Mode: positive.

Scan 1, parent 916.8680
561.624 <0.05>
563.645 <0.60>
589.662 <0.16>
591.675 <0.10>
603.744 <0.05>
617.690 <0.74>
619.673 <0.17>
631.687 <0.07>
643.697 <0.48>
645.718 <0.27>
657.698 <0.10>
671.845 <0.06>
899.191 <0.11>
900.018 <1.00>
Tentative composition C59H114NO5+. A better scan would help confirm this. It comes off at 73.1 min.

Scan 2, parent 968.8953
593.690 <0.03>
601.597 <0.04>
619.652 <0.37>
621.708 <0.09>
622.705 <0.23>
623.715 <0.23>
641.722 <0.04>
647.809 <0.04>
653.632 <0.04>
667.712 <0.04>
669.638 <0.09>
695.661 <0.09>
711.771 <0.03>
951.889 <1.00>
Tentative composition C63H118NO5+. A better scan would help confirm this. It comes off at 73.3 min.

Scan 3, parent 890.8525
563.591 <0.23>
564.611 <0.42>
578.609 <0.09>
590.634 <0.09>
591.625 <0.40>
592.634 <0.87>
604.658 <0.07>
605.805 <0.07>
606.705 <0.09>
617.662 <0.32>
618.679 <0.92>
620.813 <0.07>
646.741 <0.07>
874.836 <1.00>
Tentative composition C57H112NO5+. It comes off at 72.9 min.

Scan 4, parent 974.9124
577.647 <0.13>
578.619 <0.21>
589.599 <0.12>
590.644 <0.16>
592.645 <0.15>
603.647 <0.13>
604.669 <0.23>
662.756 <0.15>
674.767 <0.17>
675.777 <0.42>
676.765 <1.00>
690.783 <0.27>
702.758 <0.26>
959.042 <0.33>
Tentative composition C62H120NO6+. It comes off at 73.5 min.

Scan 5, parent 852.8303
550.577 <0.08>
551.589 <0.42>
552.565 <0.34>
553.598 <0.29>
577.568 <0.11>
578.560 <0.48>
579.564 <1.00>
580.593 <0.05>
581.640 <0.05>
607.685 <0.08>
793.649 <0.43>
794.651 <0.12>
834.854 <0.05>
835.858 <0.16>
Tentative composition C54H108NO5+. The selected precursor is its M+2 isotope peak. It comes off at 72.9 min.

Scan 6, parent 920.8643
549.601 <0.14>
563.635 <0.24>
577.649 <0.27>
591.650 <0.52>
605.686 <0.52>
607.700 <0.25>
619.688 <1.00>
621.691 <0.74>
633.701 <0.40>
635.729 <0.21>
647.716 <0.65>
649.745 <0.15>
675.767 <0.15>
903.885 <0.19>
Tentative composition C58H114NO6+. It comes off at 72.9 min.

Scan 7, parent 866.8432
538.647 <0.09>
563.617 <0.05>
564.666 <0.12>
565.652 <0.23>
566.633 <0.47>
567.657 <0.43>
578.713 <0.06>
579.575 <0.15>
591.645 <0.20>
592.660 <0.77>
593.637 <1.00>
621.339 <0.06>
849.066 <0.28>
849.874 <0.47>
Tentative composition C55H110NO5+. The selected precursor is its M+2 isotope peak. It comes off at 73.0 min.

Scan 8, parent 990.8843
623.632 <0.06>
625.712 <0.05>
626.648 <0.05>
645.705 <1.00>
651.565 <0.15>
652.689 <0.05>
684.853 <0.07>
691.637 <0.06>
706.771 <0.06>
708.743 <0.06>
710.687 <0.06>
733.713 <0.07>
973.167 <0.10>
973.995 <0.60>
Tentative composition C65H116NO5+. A better scan would help confirm this. It comes off at 72.8 min.

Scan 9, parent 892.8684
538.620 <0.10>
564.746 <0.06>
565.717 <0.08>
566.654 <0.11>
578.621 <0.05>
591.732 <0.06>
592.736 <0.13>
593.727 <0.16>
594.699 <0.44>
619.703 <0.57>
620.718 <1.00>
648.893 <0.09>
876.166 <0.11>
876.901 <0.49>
Tentative composition C57H114NO5+. A better scan would help confirm this. It comes off at 73.6 min.

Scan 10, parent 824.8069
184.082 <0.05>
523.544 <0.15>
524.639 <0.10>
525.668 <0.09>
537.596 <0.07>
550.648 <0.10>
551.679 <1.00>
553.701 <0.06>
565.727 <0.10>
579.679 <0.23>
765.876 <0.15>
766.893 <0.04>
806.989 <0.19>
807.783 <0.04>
Tentative composition C52H106NO5+. It comes off at 72.9 min.

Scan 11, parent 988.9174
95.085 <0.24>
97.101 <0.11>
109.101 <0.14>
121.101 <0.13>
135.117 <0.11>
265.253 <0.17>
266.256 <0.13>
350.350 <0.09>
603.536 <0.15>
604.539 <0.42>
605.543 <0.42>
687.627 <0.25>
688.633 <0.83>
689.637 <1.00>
Tentative composition C63H120NO6+. The selected precursor is its M+2 isotope peak. It comes off at 73.1 min.

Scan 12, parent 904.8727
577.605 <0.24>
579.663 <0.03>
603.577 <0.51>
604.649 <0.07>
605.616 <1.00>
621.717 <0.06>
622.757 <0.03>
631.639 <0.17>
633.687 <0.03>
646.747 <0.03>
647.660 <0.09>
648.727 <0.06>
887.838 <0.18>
Tentative composition C58H114NO5+. A better scan would help confirm this. It comes off at 73.5 min.

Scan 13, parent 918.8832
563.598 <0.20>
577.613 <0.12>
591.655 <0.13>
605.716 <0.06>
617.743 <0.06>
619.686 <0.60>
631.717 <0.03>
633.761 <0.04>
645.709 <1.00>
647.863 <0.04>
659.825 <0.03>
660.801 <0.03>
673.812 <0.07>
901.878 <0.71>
Tentative composition C59H116NO5+. A better scan would help confirm this. It comes off at 73.4 min.

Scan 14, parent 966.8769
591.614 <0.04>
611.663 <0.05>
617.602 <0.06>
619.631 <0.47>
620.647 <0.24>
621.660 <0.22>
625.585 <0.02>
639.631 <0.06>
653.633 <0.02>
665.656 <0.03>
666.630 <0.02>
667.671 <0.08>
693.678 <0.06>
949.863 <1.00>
Tentative composition C63H114NO5+. The selected precursor is its M+2 isotope peak. It comes off at 72.8 min.

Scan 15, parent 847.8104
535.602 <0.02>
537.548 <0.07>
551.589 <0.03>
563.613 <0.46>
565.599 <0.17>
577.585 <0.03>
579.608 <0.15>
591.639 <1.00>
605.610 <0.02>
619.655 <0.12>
Tentative composition C55H107O5+. A better scan would help confirm this. It comes off at 73.0 min.

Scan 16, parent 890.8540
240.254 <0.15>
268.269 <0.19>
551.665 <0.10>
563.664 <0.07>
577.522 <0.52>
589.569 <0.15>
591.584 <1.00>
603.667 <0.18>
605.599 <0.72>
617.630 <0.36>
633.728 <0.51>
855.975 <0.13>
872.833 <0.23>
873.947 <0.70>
Tentative composition C57H112NO5+. It comes off at 73.4 min.

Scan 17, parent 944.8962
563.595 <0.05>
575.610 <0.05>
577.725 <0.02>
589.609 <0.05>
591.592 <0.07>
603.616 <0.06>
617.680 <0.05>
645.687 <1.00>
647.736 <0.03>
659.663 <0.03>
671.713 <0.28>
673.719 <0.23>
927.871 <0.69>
Tentative composition C61H118NO5+. A better scan would help confirm this. It comes off at 73.5 min.

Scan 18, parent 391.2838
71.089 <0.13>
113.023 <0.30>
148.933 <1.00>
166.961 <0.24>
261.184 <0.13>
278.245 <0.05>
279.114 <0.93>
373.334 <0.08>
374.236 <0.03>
Tentative composition C24H39O4+. A better scan would help confirm this. Some main peaks are unassigned, so the spectrum may be mixed. It comes off at 72.8 min.

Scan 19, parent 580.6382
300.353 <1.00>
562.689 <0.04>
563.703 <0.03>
Composition C39H82NO+; not identified further. A better scan would help confirm this. Some main peaks are unassigned, so the spectrum may be mixed. It comes off at 73.4 min.

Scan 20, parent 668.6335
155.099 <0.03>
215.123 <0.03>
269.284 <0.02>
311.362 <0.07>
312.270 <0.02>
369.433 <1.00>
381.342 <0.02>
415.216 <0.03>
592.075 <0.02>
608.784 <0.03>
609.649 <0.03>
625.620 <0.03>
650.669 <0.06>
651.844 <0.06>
Composition C45H82NO2+; not identified further. A better scan would help confirm this. It comes off at 73.2 min.

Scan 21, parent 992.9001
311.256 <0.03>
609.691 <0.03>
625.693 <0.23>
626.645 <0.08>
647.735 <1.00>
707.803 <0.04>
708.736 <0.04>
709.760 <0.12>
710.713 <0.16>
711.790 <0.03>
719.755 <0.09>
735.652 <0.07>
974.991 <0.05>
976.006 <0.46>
Tentative composition C65H118NO5+. A better scan would help confirm this. It comes off at 73.3 min.

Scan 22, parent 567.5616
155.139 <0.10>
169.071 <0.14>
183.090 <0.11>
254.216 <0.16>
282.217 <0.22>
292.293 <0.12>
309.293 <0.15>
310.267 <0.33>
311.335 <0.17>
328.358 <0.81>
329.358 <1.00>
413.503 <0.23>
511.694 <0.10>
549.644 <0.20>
Tentative composition C39H71N2+. A better scan would help confirm this. It comes off at 73.1 min.

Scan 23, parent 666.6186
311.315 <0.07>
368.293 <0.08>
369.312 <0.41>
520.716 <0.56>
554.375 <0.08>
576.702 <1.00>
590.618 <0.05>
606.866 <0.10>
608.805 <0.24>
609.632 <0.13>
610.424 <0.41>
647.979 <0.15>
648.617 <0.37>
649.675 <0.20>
Likely inorganic or metal-containing ion. Estimated probability 0.65. It comes off at 72.7 min.

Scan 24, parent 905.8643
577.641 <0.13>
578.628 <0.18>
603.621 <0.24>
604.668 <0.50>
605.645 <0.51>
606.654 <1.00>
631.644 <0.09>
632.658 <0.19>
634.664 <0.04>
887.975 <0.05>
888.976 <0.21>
Tentative composition C57H113N2O5+. A better scan would help confirm this. Estimated probability 0.73. It comes off at 73.0 min.
Annotated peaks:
606.654 C41H84NO+
603.621 C40H79N2O+
577.641 C39H81N2+

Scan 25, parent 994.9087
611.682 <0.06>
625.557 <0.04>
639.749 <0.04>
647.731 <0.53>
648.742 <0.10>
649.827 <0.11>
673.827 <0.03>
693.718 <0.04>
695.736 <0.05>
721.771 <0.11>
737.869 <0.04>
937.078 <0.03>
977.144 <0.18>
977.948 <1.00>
Tentative composition C65H118NO5+. The selected precursor is its M+2 isotope peak. It comes off at 73.4 min.

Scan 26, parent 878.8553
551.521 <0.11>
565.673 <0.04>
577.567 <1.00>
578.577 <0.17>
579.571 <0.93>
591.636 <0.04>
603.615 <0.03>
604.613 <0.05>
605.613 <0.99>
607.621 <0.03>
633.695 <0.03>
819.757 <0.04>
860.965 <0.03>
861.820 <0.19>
Tentative composition C56H112NO5+. A better scan would help confirm this. Estimated probability 0.69. It comes off at 73.3 min.
Annotated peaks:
579.571 C38H75O3+

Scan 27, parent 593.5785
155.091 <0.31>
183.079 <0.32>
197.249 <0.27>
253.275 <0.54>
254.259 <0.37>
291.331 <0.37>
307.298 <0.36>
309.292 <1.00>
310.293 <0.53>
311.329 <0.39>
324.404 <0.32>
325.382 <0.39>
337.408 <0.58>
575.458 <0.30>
No confident formula. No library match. It comes off at 73.0 min.

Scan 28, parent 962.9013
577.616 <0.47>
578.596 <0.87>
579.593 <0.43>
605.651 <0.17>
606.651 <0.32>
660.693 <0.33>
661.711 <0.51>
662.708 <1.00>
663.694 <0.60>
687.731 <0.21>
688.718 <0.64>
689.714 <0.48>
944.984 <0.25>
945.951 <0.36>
Tentative composition C61H118NO6+. The selected precursor is its M+2 isotope peak. It comes off at 73.1 min.

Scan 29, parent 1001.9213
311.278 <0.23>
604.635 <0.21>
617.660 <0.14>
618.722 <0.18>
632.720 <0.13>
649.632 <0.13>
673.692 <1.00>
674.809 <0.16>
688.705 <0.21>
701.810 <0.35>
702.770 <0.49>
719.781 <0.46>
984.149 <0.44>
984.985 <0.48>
Tentative composition C63H121N2O6+. Another ion of the same compound would help confirm this. It comes off at 73.2 min.

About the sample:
Species: Homo sapiens
Acquired on: LTQ Orbitrap Velos
This injection: treatment: MERS-CoV delta16 mutant infection; time: 18 hours; material: Calu-3 2B4 cells; method: lipidomics, positive mode
Title: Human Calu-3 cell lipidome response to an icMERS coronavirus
